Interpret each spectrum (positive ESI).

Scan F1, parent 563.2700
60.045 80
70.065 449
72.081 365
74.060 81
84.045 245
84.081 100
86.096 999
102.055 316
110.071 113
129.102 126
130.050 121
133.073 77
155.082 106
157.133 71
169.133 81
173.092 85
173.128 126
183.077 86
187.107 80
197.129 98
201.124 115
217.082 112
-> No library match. Tentative formulas, best first: C19H43N6O11S+, score 0.14. Low-mass fragments fit 173.092 C7H13N2O3+, 155.082 C7H11N2O2+, 130.050 C5H8NO3+, 110.071 C5H8N3+, 102.055 C4H8NO2+, 86.096 C5H12N+, 84.081 C5H10N+, 84.045 C4H6NO+, 74.060 C3H8NO+, 72.081 C4H10N+, 70.065 C4H8N+, 60.045 C2H6NO+. Possible markers: 86.096 (leucine or isoleucine immonium), 84.045 (glutamate or glutamine fragment), 70.065 (proline immonium). Retention 0.9 min.

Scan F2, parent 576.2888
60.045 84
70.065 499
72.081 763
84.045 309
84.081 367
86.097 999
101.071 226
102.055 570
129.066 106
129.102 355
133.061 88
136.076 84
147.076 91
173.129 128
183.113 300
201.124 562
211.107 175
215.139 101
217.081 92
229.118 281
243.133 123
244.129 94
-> Ion formula probably C24H42N5O11+. Retention 1.0 min.
Fragment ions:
  244.129: C10H18N3O4+
  243.133: C11H19N2O4+
  229.118: C10H17N2O4+
  215.139: C10H19N2O3+
  211.107: C8H13N5O2+•
  201.124: C9H17N2O3+
  183.113: C9H15N2O2+
  173.129: C8H17N2O2+
  147.076: C5H11N2O3+
  136.076: C8H10NO+
  133.061: C4H9N2O3+
  129.066: C5H9N2O2+
  102.055: C4H8NO2+
  101.071: C4H9N2O+
  86.097: C5H12N+
  84.081: C5H10N+
  84.045: C4H6NO+
  72.081: C4H10N+
  70.065: C4H8N+
  60.045: C2H6NO+

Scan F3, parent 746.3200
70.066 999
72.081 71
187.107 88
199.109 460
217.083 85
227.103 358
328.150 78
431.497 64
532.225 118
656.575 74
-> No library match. No confident formula. Low-mass fragments fit 72.081 C4H10N+, 70.066 C4H8N+. Possible markers: 70.066 (proline immonium). Retention 1.1 min.

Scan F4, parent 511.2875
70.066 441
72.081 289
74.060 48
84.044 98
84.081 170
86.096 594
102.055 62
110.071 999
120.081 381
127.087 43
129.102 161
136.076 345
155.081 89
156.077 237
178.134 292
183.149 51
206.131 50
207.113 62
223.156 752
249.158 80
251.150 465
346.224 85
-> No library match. Tentative formulas, best first: C23H39N6O7+, score 0.19. Low-mass fragments fit 156.077 C6H10N3O2+, 136.076 C8H10NO+, 120.081 C8H10N+, 110.071 C5H8N3+, 102.055 C4H8NO2+, 86.096 C5H12N+, 84.081 C5H10N+, 84.044 C4H6NO+, 72.081 C4H10N+, 70.066 C4H8N+. Possible markers: 136.076 (tyrosine immonium), 120.081 (phenylalanine immonium), 110.071 (histidine immonium). Retention 1.1 min.

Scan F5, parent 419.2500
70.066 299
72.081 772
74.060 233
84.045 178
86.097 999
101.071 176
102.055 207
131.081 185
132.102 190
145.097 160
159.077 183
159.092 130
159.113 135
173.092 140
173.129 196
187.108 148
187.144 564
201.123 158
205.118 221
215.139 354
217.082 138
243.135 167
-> Ion formula probably C18H35N4O7+. Retention 1.1 min.
Fragment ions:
  243.135: C11H19N2O4+
  217.082: C8H13N2O5+
  215.139: C10H19N2O3+
  205.118: C8H17N2O4+
  201.123: C9H17N2O3+
  187.144: C9H19N2O2+
  187.108: C8H15N2O3+
  173.129: C8H17N2O2+
  173.092: C7H13N2O3+
  159.113: C7H15N2O2+
  159.092: C10H11N2+
  159.077: C6H11N2O3+
  145.097: C6H13N2O2+
  132.102: C6H14NO2+
  131.081: C5H11N2O2+
  102.055: C4H8NO2+
  101.071: C4H9N2O+
  86.097: C5H12N+
  84.045: C4H6NO+
  74.060: C3H8NO+
  72.081: C4H10N+
  70.066: C4H8N+

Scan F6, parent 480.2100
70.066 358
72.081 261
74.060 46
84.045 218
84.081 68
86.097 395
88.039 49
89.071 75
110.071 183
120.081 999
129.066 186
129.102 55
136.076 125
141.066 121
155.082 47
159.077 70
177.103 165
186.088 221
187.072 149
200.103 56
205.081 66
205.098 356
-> Ion formula probably C21H30N5O8+. Retention 1.2 min.
Fragment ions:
  205.098: C11H13N2O2+
  205.081: C7H13N2O5+
  200.103: C8H14N3O3+
  187.072: C7H11N2O4+
  186.088: C7H12N3O3+
  177.103: C10H13N2O+
  159.077: C6H11N2O3+
  155.082: C7H11N2O2+
  141.066: C6H9N2O2+
  136.076: C8H10NO+
  129.066: C5H9N2O2+
  120.081: C8H10N+
  110.071: C5H8N3+
  89.071: C3H9N2O+
  88.039: C3H6NO2+
  86.097: C5H12N+
  84.081: C5H10N+
  84.045: C4H6NO+
  74.060: C3H8NO+
  72.081: C4H10N+
  70.066: C4H8N+

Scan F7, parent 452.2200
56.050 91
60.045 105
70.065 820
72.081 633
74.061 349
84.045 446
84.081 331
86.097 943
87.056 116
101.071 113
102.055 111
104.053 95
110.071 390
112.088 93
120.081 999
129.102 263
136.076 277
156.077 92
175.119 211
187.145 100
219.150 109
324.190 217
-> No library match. No confident formula. Low-mass fragments fit 136.076 C8H10NO+, 120.081 C8H10N+, 110.071 C5H8N3+, 102.055 C4H8NO2+, 101.071 C4H9N2O+, 87.056 C3H7N2O+, 86.097 C5H12N+, 84.081 C5H10N+, 84.045 C4H6NO+, 74.061 C3H8NO+, 72.081 C4H10N+, 70.065 C4H8N+, 60.045 C2H6NO+, 56.050 C3H6N+. Possible markers: 136.076 (tyrosine immonium), 120.081 (phenylalanine immonium), 110.071 (histidine immonium). Retention 1.2 min.

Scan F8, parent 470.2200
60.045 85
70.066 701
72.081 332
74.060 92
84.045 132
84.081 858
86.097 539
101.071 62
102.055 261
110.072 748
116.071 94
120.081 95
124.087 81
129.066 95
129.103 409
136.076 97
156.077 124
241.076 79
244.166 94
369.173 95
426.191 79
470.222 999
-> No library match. No confident formula. Low-mass fragments fit 156.077 C6H10N3O2+, 136.076 C8H10NO+, 129.066 C5H9N2O2+, 124.087 C6H10N3+, 120.081 C8H10N+, 116.071 C5H10NO2+, 110.072 C5H8N3+, 102.055 C4H8NO2+, 101.071 C4H9N2O+, 86.097 C5H12N+, 84.081 C5H10N+, 84.045 C4H6NO+, 74.060 C3H8NO+, 72.081 C4H10N+, 70.066 C4H8N+, 60.045 C2H6NO+. Possible markers: 110.072 (histidine immonium), 86.097 (leucine or isoleucine immonium), 84.081 (lysine or pipecolate immonium). Retention 1.3 min.

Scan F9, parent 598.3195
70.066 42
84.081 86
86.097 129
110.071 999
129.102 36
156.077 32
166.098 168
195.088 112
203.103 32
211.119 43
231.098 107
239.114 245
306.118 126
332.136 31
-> C26H44N7O9+; most likely C26H43N7O9 as [M+H]+. No structure assigned. Retention 1.4 min.
Fragment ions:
  306.118: C12H20NO8+
  231.098: C9H15N2O5+
  211.119: C9H15N4O2+
  195.088: C8H11N4O2+
  166.098: C8H12N3O+
  110.071: C5H8N3+
  86.097: C5H12N+
  84.081: C5H10N+
  70.066: C4H8N+

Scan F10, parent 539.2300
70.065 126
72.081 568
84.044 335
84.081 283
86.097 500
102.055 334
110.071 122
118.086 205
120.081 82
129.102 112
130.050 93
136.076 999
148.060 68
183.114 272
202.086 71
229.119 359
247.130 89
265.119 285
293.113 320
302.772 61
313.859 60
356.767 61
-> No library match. Tentative formulas, best first: C18H39N2O16+, score 0.17. Low-mass fragments fit 136.076 C8H10NO+, 130.050 C5H8NO3+, 120.081 C8H10N+, 118.086 C5H12NO2+, 110.071 C5H8N3+, 102.055 C4H8NO2+, 86.097 C5H12N+, 84.081 C5H10N+, 84.044 C4H6NO+, 72.081 C4H10N+, 70.065 C4H8N+. Possible markers: 136.076 (tyrosine immonium), 86.097 (leucine or isoleucine immonium), 84.081 (lysine or pipecolate immonium). Retention 1.5 min.

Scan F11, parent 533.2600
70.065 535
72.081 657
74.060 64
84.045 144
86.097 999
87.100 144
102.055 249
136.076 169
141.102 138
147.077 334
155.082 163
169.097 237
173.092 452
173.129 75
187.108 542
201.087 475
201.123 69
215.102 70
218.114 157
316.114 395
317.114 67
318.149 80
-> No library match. Tentative formulas, best first: C26H37N4O8+, score 0.09. Low-mass fragments fit 173.129 C8H17N2O2+, 173.092 C7H13N2O3+, 169.097 C8H13N2O2+, 155.082 C7H11N2O2+, 147.077 C5H11N2O3+, 141.102 C7H13N2O+, 136.076 C8H10NO+, 102.055 C4H8NO2+, 86.097 C5H12N+, 84.045 C4H6NO+, 74.060 C3H8NO+, 72.081 C4H10N+, 70.065 C4H8N+. Possible markers: 136.076 (tyrosine immonium), 86.097 (leucine or isoleucine immonium), 70.065 (proline immonium). Retention 1.5 min.

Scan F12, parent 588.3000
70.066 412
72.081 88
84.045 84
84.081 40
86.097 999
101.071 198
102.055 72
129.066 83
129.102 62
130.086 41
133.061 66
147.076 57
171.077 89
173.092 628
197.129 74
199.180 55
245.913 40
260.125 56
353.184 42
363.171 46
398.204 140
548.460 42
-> Ion formula probably C29H42N5O8+. This spectrum alone may not be enough to confirm it. Retention 1.5 min.
Chance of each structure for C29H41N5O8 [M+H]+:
  CC(C)C(NC(=O)C1CCCN1)C(=O)NC(CCC(=O)O)C(=O)N1CCCC1C(=O)NC(Cc1ccccc1)C(=O)O (0.18)
  CC(C)C(N)C(=O)N1CCCC1C(=O)NC(CCC(=O)O)C(=O)N1CCCC1C(=O)NC(Cc1ccccc1)C(=O)O (in silico) (0.03)
  none of these (0.79)
Fragment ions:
  398.204: C17H28N5O6+
  363.171: C22H23N2O3+
  260.125: C10H18N3O5+
  199.180: C11H23N2O+
  197.129: C10H17N2O2+
  173.092: C7H13N2O3+
  171.077: C7H11N2O3+
  147.076: C5H11N2O3+
  133.061: C4H9N2O3+
  130.086: C6H12NO2+
  129.066: C5H9N2O2+
  102.055: C4H8NO2+
  101.071: C4H9N2O+
  86.097: C5H12N+
  84.045: C4H6NO+
  72.081: C4H10N+
  70.066: C4H8N+

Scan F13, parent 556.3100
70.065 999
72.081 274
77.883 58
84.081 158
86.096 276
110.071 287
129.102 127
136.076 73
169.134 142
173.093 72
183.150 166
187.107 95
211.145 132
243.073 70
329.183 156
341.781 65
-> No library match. No confident formula. Low-mass fragments fit 169.134 C9H17N2O+, 136.076 C8H10NO+, 110.071 C5H8N3+, 86.096 C5H12N+, 84.081 C5H10N+, 72.081 C4H10N+, 70.065 C4H8N+. Possible markers: 110.071 (histidine immonium), 86.096 (leucine or isoleucine immonium), 84.081 (lysine or pipecolate immonium). Retention 1.8 min.

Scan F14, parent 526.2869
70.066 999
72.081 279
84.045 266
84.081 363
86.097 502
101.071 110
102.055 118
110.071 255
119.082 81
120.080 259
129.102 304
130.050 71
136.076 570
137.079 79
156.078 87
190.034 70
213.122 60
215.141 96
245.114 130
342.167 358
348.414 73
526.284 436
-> C24H40N5O8+; most likely C24H39N5O8 as [M+H]+. No structure assigned. A better scan would help confirm this. Retention 1.8 min.
Chance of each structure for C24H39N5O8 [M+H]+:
  CCC(C)C(N)C(=O)NC(C)C(=O)N1CCCC1C(=O)N1CCCC1C(=O)NC(CCC(=O)O)C(=O)O (0.15)
  none of these (0.85)
Fragment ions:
  526.284: precursor
  342.167: C15H24N3O6+
  245.114: C10H17N2O5+
  190.034: C6H8NO6+
  156.078: C6H10N3O2+
  136.076: C8H10NO+
  130.050: C5H8NO3+
  120.080: C8H10N+
  119.082: C4H11N2O2+
  110.071: C5H8N3+
  102.055: C4H8NO2+
  101.071: C4H9N2O+
  86.097: C5H12N+
  84.081: C5H10N+
  84.045: C4H6NO+
  72.081: C4H10N+
  70.066: C4H8N+

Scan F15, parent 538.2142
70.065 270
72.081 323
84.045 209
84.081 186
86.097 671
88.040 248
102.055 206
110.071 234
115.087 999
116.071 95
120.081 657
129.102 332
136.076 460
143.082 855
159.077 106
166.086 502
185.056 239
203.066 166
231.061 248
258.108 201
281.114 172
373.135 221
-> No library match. Tentative formulas, best first: C23H32N5O10+, score 0.09. Low-mass fragments fit 159.077 C6H11N2O3+, 143.082 C6H11N2O2+, 136.076 C8H10NO+, 120.081 C8H10N+, 116.071 C5H10NO2+, 115.087 C5H11N2O+, 110.071 C5H8N3+, 102.055 C4H8NO2+, 88.040 C3H6NO2+, 86.097 C5H12N+, 84.081 C5H10N+, 84.045 C4H6NO+, 72.081 C4H10N+, 70.065 C4H8N+. Possible markers: 136.076 (tyrosine immonium), 120.081 (phenylalanine immonium), 110.071 (histidine immonium). Retention 1.9 min.

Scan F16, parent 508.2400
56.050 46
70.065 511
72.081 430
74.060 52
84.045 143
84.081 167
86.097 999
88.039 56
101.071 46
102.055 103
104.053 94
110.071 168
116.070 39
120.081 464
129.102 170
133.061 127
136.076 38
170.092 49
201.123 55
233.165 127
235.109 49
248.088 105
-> Tentatively Asn-Leu-Phe-Asp, CC(C)CC(NC(=O)C(N)CC(N)=O)C(=O)NC(Cc1ccccc1)C(=O)NC(CC(=O)O)C(=O)O or a related isomer (C23H33N5O8, [M+H]+). Retention 2.0 min.
Fragment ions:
  248.088: C8H14N3O6+
  233.165: C14H21N2O+
  201.123: C9H17N2O3+
  170.092: C7H12N3O2+
  133.061: C4H9N2O3+
  120.081: C8H10N+
  110.071: C5H8N3+
  102.055: C4H8NO2+
  101.071: C4H9N2O+
  88.039: C3H6NO2+
  86.097: C5H12N+
  84.081: C5H10N+
  84.045: C4H6NO+
  74.060: C3H8NO+
  72.081: C4H10N+
  70.065: C4H8N+
  56.050: C3H6N+

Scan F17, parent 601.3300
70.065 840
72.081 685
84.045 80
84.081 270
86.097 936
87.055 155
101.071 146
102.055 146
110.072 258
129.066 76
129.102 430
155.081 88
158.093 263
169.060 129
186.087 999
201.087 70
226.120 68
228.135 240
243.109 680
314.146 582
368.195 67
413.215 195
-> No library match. No confident formula. Low-mass fragments fit 169.060 C7H9N2O3+, 129.066 C5H9N2O2+, 102.055 C4H8NO2+, 101.071 C4H9N2O+, 87.055 C3H7N2O+, 86.097 C5H12N+, 84.081 C5H10N+, 84.045 C4H6NO+, 72.081 C4H10N+, 70.065 C4H8N+. Possible markers: 86.097 (leucine or isoleucine immonium), 84.081 (lysine or pipecolate immonium), 70.065 (proline immonium). Retention 2.0 min.

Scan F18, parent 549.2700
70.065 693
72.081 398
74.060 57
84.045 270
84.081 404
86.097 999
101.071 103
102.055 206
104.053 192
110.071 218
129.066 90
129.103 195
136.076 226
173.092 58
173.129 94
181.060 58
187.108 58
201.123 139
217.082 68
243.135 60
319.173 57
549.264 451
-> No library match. No confident formula. Low-mass fragments fit 173.092 C7H13N2O3+, 136.076 C8H10NO+, 129.066 C5H9N2O2+, 110.071 C5H8N3+, 102.055 C4H8NO2+, 101.071 C4H9N2O+, 86.097 C5H12N+, 84.081 C5H10N+, 84.045 C4H6NO+, 74.060 C3H8NO+, 72.081 C4H10N+, 70.065 C4H8N+. Possible markers: 136.076 (tyrosine immonium), 110.071 (histidine immonium), 86.097 (leucine or isoleucine immonium). Retention 2.0 min.

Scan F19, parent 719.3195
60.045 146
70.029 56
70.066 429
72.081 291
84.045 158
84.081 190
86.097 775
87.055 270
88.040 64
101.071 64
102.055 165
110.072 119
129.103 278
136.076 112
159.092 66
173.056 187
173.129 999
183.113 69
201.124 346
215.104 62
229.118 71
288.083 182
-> Ion formula probably C28H47N8O14+. Retention 2.1 min.
Fragment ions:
  229.118: C10H17N2O4+
  201.124: C9H17N2O3+
  183.113: C9H15N2O2+
  173.129: C8H17N2O2+
  173.056: C6H9N2O4+
  159.092: C10H11N2+
  136.076: C8H10NO+
  110.072: C5H8N3+
  102.055: C4H8NO2+
  101.071: C4H9N2O+
  88.040: C3H6NO2+
  87.055: C3H7N2O+
  86.097: C5H12N+
  84.081: C5H10N+
  84.045: C4H6NO+
  72.081: C4H10N+
  70.066: C4H8N+
  70.029: C3H4NO+
  60.045: C2H6NO+

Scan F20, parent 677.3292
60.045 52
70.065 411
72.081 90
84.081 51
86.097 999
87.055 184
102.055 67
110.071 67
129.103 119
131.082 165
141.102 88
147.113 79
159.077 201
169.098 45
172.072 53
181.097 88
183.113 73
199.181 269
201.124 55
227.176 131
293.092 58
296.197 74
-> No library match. No confident formula. Low-mass fragments fit 172.072 C6H10N3O3+, 159.077 C6H11N2O3+, 147.113 C6H15N2O2+, 141.102 C7H13N2O+, 131.082 C5H11N2O2+, 110.071 C5H8N3+, 102.055 C4H8NO2+, 87.055 C3H7N2O+, 86.097 C5H12N+, 84.081 C5H10N+, 72.081 C4H10N+, 70.065 C4H8N+, 60.045 C2H6NO+. Possible markers: 86.097 (leucine or isoleucine immonium), 70.065 (proline immonium). Retention 2.2 min.

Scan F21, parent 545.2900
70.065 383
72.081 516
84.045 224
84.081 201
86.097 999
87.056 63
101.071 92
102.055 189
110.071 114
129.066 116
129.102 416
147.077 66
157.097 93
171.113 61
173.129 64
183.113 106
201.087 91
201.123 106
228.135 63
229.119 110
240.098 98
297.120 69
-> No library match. No confident formula. Low-mass fragments fit 173.129 C8H17N2O2+, 171.113 C8H15N2O2+, 157.097 C7H13N2O2+, 147.077 C5H11N2O3+, 129.066 C5H9N2O2+, 110.071 C5H8N3+, 102.055 C4H8NO2+, 101.071 C4H9N2O+, 87.056 C3H7N2O+, 86.097 C5H12N+, 84.081 C5H10N+, 84.045 C4H6NO+, 72.081 C4H10N+, 70.065 C4H8N+. Possible markers: 86.097 (leucine or isoleucine immonium), 84.081 (lysine or pipecolate immonium), 84.045 (glutamate or glutamine fragment). Retention 2.3 min.

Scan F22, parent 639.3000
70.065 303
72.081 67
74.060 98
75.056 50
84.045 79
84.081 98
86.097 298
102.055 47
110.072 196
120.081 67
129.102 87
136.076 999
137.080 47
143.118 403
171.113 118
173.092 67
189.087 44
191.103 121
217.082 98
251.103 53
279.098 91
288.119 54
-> Ion formula probably C28H43N6O11+. Retention 2.3 min.
Fragment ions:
  288.119: C11H18N3O6+
  279.098: C13H15N2O5+
  217.082: C8H13N2O5+
  191.103: C7H15N2O4+
  189.087: C7H13N2O4+
  173.092: C7H13N2O3+
  171.113: C8H15N2O2+
  143.118: C7H15N2O+
  136.076: C8H10NO+
  120.081: C8H10N+
  110.072: C5H8N3+
  102.055: C4H8NO2+
  86.097: C5H12N+
  84.081: C5H10N+
  84.045: C4H6NO+
  75.056: C2H7N2O+
  74.060: C3H8NO+
  72.081: C4H10N+
  70.065: C4H8N+

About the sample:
Species: Mus musculus
MS platform: Q Exactive
Study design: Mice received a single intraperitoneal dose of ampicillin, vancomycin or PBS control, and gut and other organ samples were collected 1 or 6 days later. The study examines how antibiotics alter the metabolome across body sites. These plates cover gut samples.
Sample metadata: extract: methanol-water (1:1); material: duodenum; method: reverse phase C18, positive ESI, Q Exactive
Study: ABX 3D Mouse Plates 1-16
Accession: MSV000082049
